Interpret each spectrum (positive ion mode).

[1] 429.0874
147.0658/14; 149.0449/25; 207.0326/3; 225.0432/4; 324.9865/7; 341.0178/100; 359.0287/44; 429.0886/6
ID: Reads as siloxane background ion. (p = 0.95). tR 16.2 min.

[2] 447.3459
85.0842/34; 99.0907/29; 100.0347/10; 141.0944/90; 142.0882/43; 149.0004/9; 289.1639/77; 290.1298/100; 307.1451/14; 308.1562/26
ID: Tentative composition C28H47O4+. This scan alone may not settle the call. Some main peaks are unassigned, so the spectrum may be mixed. tR 16.5 min.

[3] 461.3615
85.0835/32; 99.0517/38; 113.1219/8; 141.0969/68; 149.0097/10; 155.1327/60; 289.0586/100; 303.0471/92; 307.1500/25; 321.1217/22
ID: The ion is C29H49O4+. This scan alone may not settle the call. Some main peaks are unassigned, so the spectrum may be mixed. tR 16.6 min.

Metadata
Organism: Homo sapiens
Study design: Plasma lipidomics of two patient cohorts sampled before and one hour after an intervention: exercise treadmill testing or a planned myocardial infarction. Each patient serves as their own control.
Extract: modified Folch chloroform/methanol
Method: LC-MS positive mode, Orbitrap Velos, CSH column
Material: plasma
Study: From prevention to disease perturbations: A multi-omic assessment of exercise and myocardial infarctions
